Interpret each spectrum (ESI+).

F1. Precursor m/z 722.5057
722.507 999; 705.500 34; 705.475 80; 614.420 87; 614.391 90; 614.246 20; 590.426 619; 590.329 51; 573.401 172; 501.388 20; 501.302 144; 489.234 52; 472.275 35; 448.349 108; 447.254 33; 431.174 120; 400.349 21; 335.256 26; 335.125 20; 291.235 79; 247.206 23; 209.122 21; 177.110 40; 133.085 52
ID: Tentative composition C37H72NO12+. This scan alone may not settle the call. Retention 1.3 min.
Peak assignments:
  133.085 C6H13O3+
  472.275 C20H42NO11+
  573.401 C31H57O9+ (C6H15NO3 lost)
  590.426 C31H60NO9+ (C6H12O3 lost)
  722.507 C37H72NO12+ (precursor)

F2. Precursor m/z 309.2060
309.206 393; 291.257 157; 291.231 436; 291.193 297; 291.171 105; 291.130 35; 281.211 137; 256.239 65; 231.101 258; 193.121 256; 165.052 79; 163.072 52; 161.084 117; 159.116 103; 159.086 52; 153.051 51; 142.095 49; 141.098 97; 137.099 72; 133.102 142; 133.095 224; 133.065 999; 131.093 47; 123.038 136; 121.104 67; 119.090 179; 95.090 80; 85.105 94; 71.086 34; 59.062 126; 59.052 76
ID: Losses from the precursor: CO to 281.211. Small ions: 133.102 C10H13+. No confident formula. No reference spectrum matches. Retention 1.4 min.

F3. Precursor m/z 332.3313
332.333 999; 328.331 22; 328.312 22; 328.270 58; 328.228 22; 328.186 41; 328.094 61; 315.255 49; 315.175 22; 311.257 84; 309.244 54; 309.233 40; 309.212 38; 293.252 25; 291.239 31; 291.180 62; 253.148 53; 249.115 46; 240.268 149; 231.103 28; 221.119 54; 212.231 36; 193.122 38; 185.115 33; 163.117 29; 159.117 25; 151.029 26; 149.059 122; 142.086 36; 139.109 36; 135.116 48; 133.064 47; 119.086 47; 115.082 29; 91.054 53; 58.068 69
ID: Tentative composition C23H42N+. Retention 1.4 min.

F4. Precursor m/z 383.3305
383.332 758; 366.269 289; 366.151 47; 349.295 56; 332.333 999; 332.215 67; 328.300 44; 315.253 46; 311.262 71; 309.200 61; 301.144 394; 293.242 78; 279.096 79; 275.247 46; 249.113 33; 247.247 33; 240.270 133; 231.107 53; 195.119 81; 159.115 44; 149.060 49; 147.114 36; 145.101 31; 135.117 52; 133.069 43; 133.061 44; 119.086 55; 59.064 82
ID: Small ions: 135.117 C10H15+, 119.086 C9H11+. No confident formula. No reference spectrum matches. Retention 1.4 min.

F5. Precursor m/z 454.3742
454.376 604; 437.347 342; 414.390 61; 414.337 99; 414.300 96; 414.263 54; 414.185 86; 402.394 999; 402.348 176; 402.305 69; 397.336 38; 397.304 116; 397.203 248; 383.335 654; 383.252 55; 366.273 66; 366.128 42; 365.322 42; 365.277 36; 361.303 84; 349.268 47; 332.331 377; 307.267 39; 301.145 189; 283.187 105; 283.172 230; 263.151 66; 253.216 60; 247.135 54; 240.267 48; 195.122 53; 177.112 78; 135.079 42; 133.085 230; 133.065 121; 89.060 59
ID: Losses from the precursor: NH3 to 437.347. Small ions: 89.060 C4H9O2+. No confident formula. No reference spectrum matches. Retention 1.4 min.

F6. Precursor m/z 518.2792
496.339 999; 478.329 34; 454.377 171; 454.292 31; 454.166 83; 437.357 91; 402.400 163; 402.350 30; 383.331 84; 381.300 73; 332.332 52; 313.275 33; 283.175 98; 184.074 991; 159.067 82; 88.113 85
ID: Small ions: 159.067 C8H7N4+, 88.113 C5H14N+. No confident formula. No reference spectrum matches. Retention 1.4 min.

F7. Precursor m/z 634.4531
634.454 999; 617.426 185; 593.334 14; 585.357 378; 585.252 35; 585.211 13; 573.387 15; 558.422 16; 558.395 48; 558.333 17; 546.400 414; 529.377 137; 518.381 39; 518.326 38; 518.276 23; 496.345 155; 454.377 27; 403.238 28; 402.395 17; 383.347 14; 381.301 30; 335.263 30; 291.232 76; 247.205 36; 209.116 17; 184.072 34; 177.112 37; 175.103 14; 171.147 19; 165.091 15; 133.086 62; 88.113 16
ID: Tentative composition C33H64NO10+. Retention 1.4 min.
Peak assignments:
  133.086 C6H13O3+
  177.112 C8H17O4+
  247.205 C17H27O+
  291.232 C19H31O2+
  381.301 C23H41O4+
  402.395 C24H52NO3+
  546.400 C29H56NO8+ (C4H8O2 lost)
  617.426 C33H61O10+ (NH3 lost)
  634.454 C33H64NO10+ (precursor)

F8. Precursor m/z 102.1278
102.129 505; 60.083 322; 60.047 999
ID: Tentative composition C6H16N+. Much of the strong signal is not assigned to this ion. Retention 1.4 min.

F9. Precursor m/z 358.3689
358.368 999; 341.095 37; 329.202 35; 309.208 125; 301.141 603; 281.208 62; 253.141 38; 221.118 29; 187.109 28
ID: Composition C22H48NO2+; not identified further. May be an in-source fragment. Retention 1.4 min.

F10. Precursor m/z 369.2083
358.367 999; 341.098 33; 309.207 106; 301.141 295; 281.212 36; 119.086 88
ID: Tentative composition C23H29O4+. This scan alone may not settle the call. Much of the strong signal is not assigned to this ion. Retention 1.4 min.

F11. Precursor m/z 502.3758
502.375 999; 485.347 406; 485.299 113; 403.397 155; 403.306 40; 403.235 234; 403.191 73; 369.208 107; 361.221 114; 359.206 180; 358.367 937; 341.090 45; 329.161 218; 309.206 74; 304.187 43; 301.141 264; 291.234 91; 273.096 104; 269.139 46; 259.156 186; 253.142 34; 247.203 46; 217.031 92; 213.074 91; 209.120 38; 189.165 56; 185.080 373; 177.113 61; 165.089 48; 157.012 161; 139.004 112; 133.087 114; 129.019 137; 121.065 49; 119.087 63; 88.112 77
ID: Small ions: 133.087 C6H13O3+, 129.019 C5H5O4+, 88.112 C5H14N+. No confident formula. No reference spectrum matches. Retention 1.4 min.

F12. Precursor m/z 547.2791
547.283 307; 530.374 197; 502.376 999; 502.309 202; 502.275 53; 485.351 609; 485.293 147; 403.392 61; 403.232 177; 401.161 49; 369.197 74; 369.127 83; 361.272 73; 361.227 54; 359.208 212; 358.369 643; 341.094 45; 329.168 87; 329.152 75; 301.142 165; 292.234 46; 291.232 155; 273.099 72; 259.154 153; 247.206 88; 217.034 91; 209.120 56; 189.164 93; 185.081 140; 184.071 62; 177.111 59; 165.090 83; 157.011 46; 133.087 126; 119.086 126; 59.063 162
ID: Small ions: 133.087 C6H13O3+, 119.086 C9H11+. No confident formula. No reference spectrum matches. Retention 1.4 min.

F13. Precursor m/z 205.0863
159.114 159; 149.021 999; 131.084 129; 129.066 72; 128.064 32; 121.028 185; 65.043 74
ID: Composition C12H13O3+; not identified further. This scan alone may not settle the call. Much of the strong signal is not assigned to this ion. Retention 1.4 min.

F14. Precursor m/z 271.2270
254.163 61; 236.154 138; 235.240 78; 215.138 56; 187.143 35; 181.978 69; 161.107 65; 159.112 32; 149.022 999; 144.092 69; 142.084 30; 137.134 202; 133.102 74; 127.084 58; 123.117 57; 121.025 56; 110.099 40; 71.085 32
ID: Small ions: 123.117 C9H15+. No confident formula. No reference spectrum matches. Retention 1.4 min.

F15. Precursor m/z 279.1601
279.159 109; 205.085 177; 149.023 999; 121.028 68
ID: Tentatively Dibutyl phthalate, CCCCOC(=O)c1ccccc1C(=O)OCCCC or a related isomer (C16H22O4, [M+H]+). Likely class: Benzene and substituted derivatives. Retention 1.5 min.
Peak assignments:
  121.028 C7H5O2+ (C9H18O2 lost)
  149.023 C8H5O3+ (C8H18O lost)
  205.085 C12H13O3+ (C4H10O lost)
  279.159 C16H23O4+ (precursor)
Possible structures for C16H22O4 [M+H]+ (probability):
  0.41 Dibutyl phthalate, CCCCOC(=O)c1ccccc1C(=O)OCCCC
  0.11 Octyl hydrogen phthalate, CCCCCCCCOC(=O)c1ccccc1C(=O)O
  0.08 Butyl isobutyl phthalate, CCCCOC(=O)c1ccccc1C(=O)OCC(C)C
  0.06 Diisobutyl phthalate, CC(C)COC(=O)c1ccccc1C(=O)OCC(C)C
  0.34 not listed

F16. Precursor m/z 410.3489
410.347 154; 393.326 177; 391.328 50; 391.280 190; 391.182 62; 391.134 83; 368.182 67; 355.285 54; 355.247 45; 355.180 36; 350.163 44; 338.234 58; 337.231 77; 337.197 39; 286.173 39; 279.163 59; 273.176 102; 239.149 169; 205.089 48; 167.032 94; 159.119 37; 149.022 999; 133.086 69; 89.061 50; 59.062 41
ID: Tentative composition C21H48NO6+. This scan alone may not settle the call. Retention 1.5 min.

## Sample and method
Organism: Mus musculus
Genotype: Abca1/Abcg1 double knockout, rod specific
Time: 1 year old
Material: retinal tissue
Project: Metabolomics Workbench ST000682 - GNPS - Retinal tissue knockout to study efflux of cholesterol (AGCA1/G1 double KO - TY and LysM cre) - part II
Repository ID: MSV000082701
